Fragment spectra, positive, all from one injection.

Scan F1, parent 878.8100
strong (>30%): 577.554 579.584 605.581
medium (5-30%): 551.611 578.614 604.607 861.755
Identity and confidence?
Best ion formula, uncertain: C55H108NO6+. Elutes at 4436 s.

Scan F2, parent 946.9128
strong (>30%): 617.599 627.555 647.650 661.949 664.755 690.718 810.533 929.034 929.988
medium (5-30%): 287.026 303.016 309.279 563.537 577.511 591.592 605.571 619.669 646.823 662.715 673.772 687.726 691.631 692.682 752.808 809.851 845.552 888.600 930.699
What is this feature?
Best ion formula, uncertain: C61H120NO5+. This scan alone may not settle the call. Elutes at 4448 s.

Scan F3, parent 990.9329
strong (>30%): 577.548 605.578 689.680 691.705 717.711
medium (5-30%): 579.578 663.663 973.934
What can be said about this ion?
Ion formula C63H124NO6+; adduct and structure open. This scan alone may not settle the call. Elutes at 4502 s.

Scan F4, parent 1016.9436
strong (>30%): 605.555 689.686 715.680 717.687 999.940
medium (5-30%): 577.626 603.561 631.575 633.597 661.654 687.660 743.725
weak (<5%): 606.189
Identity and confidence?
Best ion formula, uncertain: C65H124NO6+. The selected precursor is its M+2 isotope peak. Elutes at 4475 s.

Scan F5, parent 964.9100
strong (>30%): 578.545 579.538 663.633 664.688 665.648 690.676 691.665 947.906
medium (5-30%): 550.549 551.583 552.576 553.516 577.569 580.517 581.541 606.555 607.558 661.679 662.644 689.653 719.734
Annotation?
Best ion formula, uncertain: C61H120NO6+. The selected precursor is its M+2 isotope peak. Elutes at 4440 s.

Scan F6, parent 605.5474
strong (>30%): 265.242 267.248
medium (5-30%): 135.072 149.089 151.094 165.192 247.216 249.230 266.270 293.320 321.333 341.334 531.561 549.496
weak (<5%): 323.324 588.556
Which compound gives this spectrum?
Ion formula C39H73O4+; adduct and structure open. This scan alone may not settle the call. Some main peaks are unassigned, so the spectrum may be mixed. Elutes at 4472 s.

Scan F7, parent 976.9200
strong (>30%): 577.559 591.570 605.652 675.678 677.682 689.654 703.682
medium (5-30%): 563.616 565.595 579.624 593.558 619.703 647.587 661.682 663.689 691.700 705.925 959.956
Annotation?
Best ion formula, uncertain: C62H122NO6+. Elutes at 4483 s.

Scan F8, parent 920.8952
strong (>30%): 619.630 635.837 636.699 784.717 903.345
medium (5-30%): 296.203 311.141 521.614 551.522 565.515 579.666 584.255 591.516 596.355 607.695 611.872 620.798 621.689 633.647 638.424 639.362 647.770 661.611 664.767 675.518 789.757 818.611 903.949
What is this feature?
Best ion formula, uncertain: C59H118NO5+. This scan alone may not settle the call. Elutes at 4479 s.

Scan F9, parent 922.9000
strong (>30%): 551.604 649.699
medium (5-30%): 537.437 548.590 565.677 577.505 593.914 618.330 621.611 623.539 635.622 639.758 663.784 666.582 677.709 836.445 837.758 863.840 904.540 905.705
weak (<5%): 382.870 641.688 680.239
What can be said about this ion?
Best ion formula, uncertain: C59H118NO5+. The selected precursor is its M+2 isotope peak. Elutes at 4489 s.

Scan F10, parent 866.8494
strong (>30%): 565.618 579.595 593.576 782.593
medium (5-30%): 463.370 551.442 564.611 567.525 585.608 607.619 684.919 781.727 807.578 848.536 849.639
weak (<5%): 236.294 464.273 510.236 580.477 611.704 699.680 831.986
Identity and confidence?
Best ion formula, uncertain: C55H112NO5+. Elutes at 4484 s.

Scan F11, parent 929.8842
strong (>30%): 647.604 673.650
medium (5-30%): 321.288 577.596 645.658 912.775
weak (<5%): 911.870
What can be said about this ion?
Best ion formula, uncertain: C61H117O5+. Elutes at 4465 s.

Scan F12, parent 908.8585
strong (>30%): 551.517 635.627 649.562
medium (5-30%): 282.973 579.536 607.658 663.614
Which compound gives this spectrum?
Best ion formula, uncertain: C57H114NO6+. Elutes at 4453 s.

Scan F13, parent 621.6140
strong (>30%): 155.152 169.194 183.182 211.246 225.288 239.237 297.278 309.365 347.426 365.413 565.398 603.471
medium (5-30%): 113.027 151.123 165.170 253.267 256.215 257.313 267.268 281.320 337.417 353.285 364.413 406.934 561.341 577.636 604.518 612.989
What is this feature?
Low-mass fragments fit 169.194 C12H25+, 151.123 C9H15N2+. No formula scored well. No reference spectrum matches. Elutes at 4492 s.

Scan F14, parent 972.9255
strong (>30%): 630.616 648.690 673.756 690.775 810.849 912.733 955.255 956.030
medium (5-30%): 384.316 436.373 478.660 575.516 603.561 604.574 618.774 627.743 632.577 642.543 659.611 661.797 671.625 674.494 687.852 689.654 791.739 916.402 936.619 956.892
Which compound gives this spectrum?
Best ion formula, uncertain: C63H122NO5+. Elutes at 4445 s.

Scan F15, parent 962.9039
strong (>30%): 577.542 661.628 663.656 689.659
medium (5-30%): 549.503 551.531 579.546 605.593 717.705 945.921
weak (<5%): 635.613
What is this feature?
Best ion formula, uncertain: C61H120NO6+. Elutes at 4438 s.

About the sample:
Source: Homo sapiens
Instrument: LTQ Orbitrap Velos
Preparation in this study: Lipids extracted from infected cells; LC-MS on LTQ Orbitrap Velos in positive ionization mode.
Sample metadata: treatment: icSARS-CoV infection; method: lipidomics, positive ionization, LTQ Orbitrap Velos; strain: 2B4; dose: MOI 5; material: cells; time: 0 h post-infection
Data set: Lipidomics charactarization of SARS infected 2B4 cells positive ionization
Keywords: proteomics
